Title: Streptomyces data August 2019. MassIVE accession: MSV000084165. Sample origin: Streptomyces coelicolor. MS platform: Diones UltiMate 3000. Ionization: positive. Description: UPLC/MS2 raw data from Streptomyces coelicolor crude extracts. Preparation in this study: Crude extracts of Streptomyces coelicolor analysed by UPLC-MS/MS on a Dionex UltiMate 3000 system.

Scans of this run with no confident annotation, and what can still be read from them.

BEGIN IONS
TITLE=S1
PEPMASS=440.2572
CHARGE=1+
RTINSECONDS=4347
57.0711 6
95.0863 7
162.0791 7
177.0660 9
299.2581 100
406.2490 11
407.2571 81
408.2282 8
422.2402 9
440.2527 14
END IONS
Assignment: Fragments with one fitting formula: 95.0863 C7H11+. No confident formula. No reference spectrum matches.

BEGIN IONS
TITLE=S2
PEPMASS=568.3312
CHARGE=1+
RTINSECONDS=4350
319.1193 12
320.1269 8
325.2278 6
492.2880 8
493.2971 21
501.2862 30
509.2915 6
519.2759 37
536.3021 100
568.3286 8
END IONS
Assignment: Candidate ion formulas, none certain: C33H46NO7+ (score 0.10, explains 80%). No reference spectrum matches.

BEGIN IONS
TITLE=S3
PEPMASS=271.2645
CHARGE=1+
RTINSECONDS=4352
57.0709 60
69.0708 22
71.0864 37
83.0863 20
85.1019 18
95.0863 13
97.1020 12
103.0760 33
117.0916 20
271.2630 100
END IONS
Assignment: Fragments with one fitting formula: 117.0916 C6H13O2+, 103.0760 C5H11O2+, 97.1020 C7H13+, 85.1019 C6H13+, 83.0863 C6H11+, 71.0864 C5H11+, 69.0708 C5H9+. No confident formula. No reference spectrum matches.

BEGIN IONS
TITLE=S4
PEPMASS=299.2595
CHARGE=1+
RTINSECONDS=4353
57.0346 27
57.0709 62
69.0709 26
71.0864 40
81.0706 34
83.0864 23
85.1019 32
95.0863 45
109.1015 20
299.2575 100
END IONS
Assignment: Fragments with one fitting formula: 109.1015 C8H13+, 95.0863 C7H11+, 85.1019 C6H13+, 83.0864 C6H11+, 81.0706 C6H9+, 71.0864 C5H11+. No confident formula. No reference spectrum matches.

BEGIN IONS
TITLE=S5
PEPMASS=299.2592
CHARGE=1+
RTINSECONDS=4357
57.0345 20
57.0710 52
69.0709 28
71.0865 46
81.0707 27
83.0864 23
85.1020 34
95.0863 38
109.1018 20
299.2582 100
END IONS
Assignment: Likely the lipid MG 15:0 (C18H36O4, [M+H-H2O]+). Confidence 0.81.
Fragment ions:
- m/z 57.0345 C3H5O+
- m/z 57.0710 C4H9+
- m/z 69.0709 C5H9+
- m/z 71.0865 C5H11+
- m/z 81.0707 C6H9+
- m/z 83.0864 C6H11+
- m/z 85.1020 C6H13+
- m/z 95.0863 C7H11+
- m/z 109.1018 C8H13+
- m/z 299.2582 C18H35O3+ (precursor)

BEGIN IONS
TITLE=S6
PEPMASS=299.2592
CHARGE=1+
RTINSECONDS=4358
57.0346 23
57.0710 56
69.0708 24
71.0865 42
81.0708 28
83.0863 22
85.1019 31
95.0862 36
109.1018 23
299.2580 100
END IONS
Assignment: Likely the lipid MG 15:0 (C18H36O4, [M+H-H2O]+). Confidence 0.81.
Fragment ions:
- m/z 57.0346 C3H5O+
- m/z 57.0710 C4H9+
- m/z 69.0708 C5H9+
- m/z 71.0865 C5H11+
- m/z 81.0708 C6H9+
- m/z 83.0863 C6H11+
- m/z 85.1019 C6H13+
- m/z 95.0862 C7H11+
- m/z 109.1018 C8H13+
- m/z 299.2580 C18H35O3+ (precursor)

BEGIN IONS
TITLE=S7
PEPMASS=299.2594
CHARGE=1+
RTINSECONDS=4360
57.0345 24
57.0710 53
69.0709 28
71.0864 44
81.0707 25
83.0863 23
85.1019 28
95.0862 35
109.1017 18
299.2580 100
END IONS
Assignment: Fragments with one fitting formula: 109.1017 C8H13+, 95.0862 C7H11+, 85.1019 C6H13+, 83.0863 C6H11+, 81.0707 C6H9+, 71.0864 C5H11+. No confident formula. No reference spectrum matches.

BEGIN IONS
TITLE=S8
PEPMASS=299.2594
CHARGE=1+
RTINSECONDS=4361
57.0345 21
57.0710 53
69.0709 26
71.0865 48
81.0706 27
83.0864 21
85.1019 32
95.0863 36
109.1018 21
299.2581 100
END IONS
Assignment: Likely the lipid MG 15:0 (C18H36O4, [M+H-H2O]+). Confidence 0.81.
Fragment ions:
- m/z 57.0345 C3H5O+
- m/z 57.0710 C4H9+
- m/z 69.0709 C5H9+
- m/z 71.0865 C5H11+
- m/z 81.0706 C6H9+
- m/z 83.0864 C6H11+
- m/z 85.1019 C6H13+
- m/z 95.0863 C7H11+
- m/z 109.1018 C8H13+
- m/z 299.2581 C18H35O3+ (precursor)
